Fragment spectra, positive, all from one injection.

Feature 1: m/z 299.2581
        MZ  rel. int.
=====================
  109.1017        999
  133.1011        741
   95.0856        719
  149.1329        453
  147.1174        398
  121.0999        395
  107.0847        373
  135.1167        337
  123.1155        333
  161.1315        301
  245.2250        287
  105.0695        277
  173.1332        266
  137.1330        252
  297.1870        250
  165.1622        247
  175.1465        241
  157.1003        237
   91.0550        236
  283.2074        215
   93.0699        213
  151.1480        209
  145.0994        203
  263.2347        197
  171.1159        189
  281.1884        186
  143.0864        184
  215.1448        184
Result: Ion formula probably C18H35O3+. Retention time: 160 s.
Peak assignments: 263.2347: C18H31O+ | 245.2250: C18H29+ | 165.1622: C12H21+ | 161.1315: C12H17+ | 151.1480: C11H19+ | 149.1329: C11H17+ | 147.1174: C11H15+ | 145.0994: C11H13+ | 137.1330: C10H17+ | 135.1167: C10H15+ | 133.1011: C10H13+ | 123.1155: C9H15+ | 121.0999: C9H13+ | 109.1017: C8H13+ | 107.0847: C8H11+ | 105.0695: C8H9+ | 95.0856: C7H11+ | 93.0699: C7H9+ | 91.0550: C7H7+

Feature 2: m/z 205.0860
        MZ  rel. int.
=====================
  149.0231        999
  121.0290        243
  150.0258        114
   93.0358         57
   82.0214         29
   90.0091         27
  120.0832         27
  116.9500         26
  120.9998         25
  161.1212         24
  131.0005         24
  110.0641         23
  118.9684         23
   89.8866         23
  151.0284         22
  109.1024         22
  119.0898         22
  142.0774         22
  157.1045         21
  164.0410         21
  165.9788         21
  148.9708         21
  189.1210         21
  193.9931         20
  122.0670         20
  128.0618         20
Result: C12H13O3+; most likely C12H12O3 as [M+H]+. No structure assigned. Retention time: 157 s.
Peak assignments: 149.0231: C8H5O3+ | 121.0290: C7H5O2+

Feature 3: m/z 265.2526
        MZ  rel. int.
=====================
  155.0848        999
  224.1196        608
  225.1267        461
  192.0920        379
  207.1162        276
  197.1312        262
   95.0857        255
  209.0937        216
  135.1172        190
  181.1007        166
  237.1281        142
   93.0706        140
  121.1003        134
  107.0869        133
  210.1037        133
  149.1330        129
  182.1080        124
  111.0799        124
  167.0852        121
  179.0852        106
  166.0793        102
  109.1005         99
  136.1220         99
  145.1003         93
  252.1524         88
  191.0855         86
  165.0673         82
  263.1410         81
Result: Ion formula probably C18H33O+. Another ion of the same compound would help confirm this. Much of the strong signal is not assigned to this ion. Retention time: 158 s.

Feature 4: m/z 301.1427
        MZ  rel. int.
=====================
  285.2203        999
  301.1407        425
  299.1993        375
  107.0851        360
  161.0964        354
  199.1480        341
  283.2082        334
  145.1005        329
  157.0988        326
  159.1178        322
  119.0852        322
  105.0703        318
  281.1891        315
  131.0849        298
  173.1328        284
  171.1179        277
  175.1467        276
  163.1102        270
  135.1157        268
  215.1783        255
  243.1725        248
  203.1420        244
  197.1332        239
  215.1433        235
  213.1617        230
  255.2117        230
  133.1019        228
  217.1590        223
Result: Precursor loses C3H2O3 to 215.1433. Retention time: 155 s.

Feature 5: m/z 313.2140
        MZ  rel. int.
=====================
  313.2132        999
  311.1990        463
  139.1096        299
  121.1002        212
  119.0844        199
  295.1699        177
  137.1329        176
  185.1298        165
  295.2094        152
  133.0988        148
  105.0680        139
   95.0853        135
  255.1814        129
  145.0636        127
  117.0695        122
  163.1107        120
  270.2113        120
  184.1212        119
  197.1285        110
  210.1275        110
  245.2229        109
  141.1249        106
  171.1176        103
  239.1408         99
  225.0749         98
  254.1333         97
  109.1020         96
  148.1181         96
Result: Fragments with one fitting formula: 109.1020 C8H13+. Retention time: 162 s.

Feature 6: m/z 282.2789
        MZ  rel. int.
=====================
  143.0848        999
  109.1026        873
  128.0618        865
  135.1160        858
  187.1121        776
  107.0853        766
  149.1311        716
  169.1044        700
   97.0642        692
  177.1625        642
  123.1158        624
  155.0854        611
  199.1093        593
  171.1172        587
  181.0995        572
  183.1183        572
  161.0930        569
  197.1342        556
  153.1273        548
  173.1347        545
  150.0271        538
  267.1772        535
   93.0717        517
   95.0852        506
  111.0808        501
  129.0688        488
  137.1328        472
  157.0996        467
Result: Ion formula probably C18H36NO+. Much of the strong signal is not assigned to this ion. Retention time: 149 s.

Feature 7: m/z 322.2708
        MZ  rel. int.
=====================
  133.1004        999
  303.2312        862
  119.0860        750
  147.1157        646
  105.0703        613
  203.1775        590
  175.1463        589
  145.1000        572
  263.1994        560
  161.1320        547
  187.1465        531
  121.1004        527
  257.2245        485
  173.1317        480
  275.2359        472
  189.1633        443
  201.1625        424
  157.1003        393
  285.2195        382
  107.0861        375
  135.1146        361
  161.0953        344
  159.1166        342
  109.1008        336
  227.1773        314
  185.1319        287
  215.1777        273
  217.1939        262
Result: C20H36NO2+; most likely C20H32O2 as [M+NH4]+. No structure assigned. Retention time: 151 s.
Peak assignments: 275.2359: C19H31O+ | 263.1994: C17H27O2+ | 257.2245: C19H29+ | 227.1773: C17H23+ | 217.1939: C16H25+ | 203.1775: C15H23+ | 189.1633: C14H21+ | 175.1463: C13H19+ | 173.1317: C13H17+ | 161.1320: C12H17+ | 161.0953: C11H13O+ | 159.1166: C12H15+ | 157.1003: C12H13+ | 147.1157: C11H15+ | 145.1000: C11H13+ | 133.1004: C10H13+ | 121.1004: C9H13+ | 119.0860: C9H11+ | 109.1008: C8H13+ | 107.0861: C8H11+ | 105.0703: C8H9+

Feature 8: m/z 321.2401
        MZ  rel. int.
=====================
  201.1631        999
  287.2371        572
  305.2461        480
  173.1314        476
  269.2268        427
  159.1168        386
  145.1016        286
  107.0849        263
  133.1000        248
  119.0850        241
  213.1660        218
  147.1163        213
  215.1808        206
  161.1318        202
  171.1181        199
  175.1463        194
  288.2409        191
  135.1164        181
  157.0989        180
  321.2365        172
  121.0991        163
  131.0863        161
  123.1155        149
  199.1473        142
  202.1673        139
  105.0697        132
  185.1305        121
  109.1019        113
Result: Ion formula C20H33O3+; adduct and structure open. A better scan would help confirm this. Retention time: 165 s.
Peak assignments: 215.1808: C16H23+ | 201.1631: C15H21+ | 175.1463: C13H19+ | 173.1314: C13H17+ | 171.1181: C13H15+ | 161.1318: C12H17+ | 159.1168: C12H15+ | 147.1163: C11H15+ | 145.1016: C11H13+ | 135.1164: C10H15+ | 133.1000: C10H13+ | 131.0863: C10H11+ | 123.1155: C9H15+ | 119.0850: C9H11+ | 109.1019: C8H13+ | 107.0849: C8H11+ | 105.0697: C8H9+

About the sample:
Sample origin: Homo sapiens
Instrument: maXis
Study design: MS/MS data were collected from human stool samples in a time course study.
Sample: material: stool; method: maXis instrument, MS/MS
Study: Human Stool Study from Human Stool
Accession: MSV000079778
